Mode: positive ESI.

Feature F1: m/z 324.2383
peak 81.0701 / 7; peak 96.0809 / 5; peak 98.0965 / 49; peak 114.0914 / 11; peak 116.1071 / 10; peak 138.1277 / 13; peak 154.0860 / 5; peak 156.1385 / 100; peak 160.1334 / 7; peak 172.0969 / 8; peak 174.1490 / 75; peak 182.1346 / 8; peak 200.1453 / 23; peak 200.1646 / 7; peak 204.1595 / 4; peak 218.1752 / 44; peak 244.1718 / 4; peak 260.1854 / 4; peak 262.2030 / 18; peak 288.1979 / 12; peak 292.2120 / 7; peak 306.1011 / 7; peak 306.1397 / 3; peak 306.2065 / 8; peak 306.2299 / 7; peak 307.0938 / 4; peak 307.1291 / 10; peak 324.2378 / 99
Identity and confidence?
Ion C15H34NO6+, likely [M+H]+ of C15H33NO6; structure open. (p = 0.87). Retention 42 s.
Annotated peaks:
  324.2378 C15H34NO6+ (precursor)
  292.2120 C14H30NO5+ loss of CH4O
  218.1752 C11H24NO3+ loss of C4H10O3
  204.1595 C10H22NO3+ loss of C5H12O3
  174.1490 C9H20NO2+ loss of C6H14O4
  172.0969 C8H14NO3+ loss of C7H20O3
  160.1334 C8H18NO2+ loss of C7H16O4
  156.1385 C9H18NO+ loss of C6H16O5
  154.0860 C8H12NO2+ loss of C7H22O4
  138.1277 C9H16N+ loss of C6H18O6
  116.1071 C6H14NO+
  114.0914 C6H12NO+
  98.0965 C6H12N+
  96.0809 C6H10N+
  81.0701 C6H9+

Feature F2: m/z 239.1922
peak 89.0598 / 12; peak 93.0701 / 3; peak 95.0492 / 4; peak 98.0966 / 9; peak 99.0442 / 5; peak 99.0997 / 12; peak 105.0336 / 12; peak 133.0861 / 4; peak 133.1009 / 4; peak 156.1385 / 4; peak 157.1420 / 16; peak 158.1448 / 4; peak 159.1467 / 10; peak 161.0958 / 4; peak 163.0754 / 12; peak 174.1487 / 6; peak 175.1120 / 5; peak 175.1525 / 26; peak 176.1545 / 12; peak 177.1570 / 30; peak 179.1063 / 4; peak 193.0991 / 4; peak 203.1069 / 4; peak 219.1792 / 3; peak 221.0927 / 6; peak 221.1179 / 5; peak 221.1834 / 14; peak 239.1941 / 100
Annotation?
No confident formula. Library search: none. Retention 56 s.

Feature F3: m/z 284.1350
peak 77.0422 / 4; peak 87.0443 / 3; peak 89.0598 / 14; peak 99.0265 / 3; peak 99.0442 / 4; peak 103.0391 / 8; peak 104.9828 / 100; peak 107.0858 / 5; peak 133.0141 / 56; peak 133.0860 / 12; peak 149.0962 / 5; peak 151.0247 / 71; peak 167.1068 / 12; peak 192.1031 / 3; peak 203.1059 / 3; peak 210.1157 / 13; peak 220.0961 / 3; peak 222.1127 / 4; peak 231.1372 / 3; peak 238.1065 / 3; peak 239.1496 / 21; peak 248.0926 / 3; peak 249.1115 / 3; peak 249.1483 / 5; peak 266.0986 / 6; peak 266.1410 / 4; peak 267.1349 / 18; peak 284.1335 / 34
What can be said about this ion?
Small ions: 133.0860 C6H13O3+, 103.0391 C4H7O3+, 89.0598 C4H9O2+. No confident formula. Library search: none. Retention 142 s.

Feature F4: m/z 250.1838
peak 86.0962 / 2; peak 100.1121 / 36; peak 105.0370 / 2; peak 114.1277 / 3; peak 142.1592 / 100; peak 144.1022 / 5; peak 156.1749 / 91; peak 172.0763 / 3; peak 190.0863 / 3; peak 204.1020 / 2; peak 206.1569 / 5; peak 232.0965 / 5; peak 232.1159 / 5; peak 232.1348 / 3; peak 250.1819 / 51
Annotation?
Formula candidates: C12H28NO2S+ 0.80. Top candidate: [M+H]+ of C12H27NO2S. Assuming C12H28NO2S+: main product ions: 206.1569 C10H24NOS+, 156.1749 C10H22N+, 144.1022 C7H14NO2+, 142.1592 C9H20N+, 100.1121 C6H14N+. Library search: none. Retention 172 s.

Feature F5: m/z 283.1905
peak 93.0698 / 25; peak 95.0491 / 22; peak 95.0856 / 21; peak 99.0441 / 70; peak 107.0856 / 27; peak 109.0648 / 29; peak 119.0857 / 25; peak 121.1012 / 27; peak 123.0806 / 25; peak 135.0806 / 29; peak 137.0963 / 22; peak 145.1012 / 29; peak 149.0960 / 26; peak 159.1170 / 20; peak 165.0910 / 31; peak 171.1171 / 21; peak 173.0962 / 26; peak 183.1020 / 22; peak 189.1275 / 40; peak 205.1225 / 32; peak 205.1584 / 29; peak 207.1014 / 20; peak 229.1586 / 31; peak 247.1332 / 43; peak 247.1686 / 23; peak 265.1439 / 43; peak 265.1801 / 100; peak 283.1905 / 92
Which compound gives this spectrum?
Ion C16H27O4+, likely [M+H]+ of C16H26O4; structure open. (p = 0.86). Retention 316 s.
Annotated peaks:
  283.1905 C16H27O4+ (precursor)
  265.1801 C16H25O3+ loss of H2O
  247.1686 C16H23O2+ loss of 2 H2O
  229.1586 C16H21O+ loss of 3 H2O
  205.1584 C14H21O+ loss of C2H6O3
  205.1225 C13H17O2+ loss of C3H10O2
  189.1275 C13H17O+ loss of C3H10O3
  183.1020 C10H15O3+ loss of C6H12O
  171.1171 C13H15+ loss of C3H12O4
  165.0910 C10H13O2+ loss of C6H14O2
  149.0960 C10H13O+ loss of C6H14O3
  145.1012 C11H13+ loss of C5H14O4
  137.0963 C9H13O+ loss of C7H14O3
  135.0806 C9H11O+ loss of C7H16O3
  123.0806 C8H11O+ loss of C8H16O3
  121.1012 C9H13+ loss of C7H14O4
  119.0857 C9H11+ loss of C7H16O4
  109.0648 C7H9O+ loss of C9H18O3
  107.0856 C8H11+ loss of C8H16O4
  99.0441 C5H7O2+ loss of C11H20O2
  95.0856 C7H11+ loss of C9H16O4
  95.0491 C6H7O+ loss of C10H20O3
  93.0698 C7H9+ loss of C9H18O4

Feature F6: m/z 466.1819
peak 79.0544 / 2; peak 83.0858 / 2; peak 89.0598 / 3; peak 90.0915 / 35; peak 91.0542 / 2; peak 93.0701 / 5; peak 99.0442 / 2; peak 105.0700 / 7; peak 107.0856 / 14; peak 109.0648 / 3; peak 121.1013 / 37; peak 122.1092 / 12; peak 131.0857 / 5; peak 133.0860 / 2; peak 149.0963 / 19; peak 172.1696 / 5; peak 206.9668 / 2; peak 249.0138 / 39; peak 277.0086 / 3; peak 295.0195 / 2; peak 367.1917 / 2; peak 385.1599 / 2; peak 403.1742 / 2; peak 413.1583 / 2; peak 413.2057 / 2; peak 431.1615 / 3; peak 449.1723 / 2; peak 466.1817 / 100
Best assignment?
Formula candidates: C21H28N3O9+ 0.63. Top candidate: [M+H]+ of C21H27N3O9. Assuming C21H28N3O9+: fragments: 385.1599 C17H25N2O8+, 295.0195 C11H7N2O8+, 172.1696 C10H22NO+, 149.0963 C10H13O+, 131.0857 C10H11+, 121.1013 C9H13+, 109.0648 C7H9O+, 107.0856 C8H11+, 105.0700 C8H9+, 99.0442 C5H7O2+, 93.0701 C7H9+, 91.0542 C7H7+, 90.0915 C4H12NO+, 89.0598 C4H9O2+, 83.0858 C6H11+, 79.0544 C6H7+. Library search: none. Retention 381 s.

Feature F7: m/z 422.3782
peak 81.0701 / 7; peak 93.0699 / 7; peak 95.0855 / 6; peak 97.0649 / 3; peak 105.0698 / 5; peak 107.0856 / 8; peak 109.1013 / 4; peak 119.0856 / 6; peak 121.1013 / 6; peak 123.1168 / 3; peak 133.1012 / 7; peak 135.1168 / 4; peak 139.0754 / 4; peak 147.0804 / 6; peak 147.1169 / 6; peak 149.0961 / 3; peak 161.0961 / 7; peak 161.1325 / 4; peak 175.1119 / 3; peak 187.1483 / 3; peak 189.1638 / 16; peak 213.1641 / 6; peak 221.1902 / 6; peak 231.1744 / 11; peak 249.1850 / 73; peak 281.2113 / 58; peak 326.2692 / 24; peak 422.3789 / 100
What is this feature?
Small ions: 161.1325 C12H17+, 147.1169 C11H15+, 135.1168 C10H15+, 133.1012 C10H13+, 121.1013 C9H13+, 119.0856 C9H11+, 109.1013 C8H13+, 107.0856 C8H11+, 105.0698 C8H9+, 95.0855 C7H11+, 93.0699 C7H9+, 81.0701 C6H9+. No confident formula. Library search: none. Retention 647 s.

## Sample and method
Source given for the study: environmental samples
Acquired on: Q Exactive
Study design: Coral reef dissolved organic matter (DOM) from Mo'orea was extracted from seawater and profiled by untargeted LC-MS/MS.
Material: seawater DOM (PPL extract)
Method: Q Exactive LC-MS/MS, PPL extract
Setting: coral reef, Mo'orea
Data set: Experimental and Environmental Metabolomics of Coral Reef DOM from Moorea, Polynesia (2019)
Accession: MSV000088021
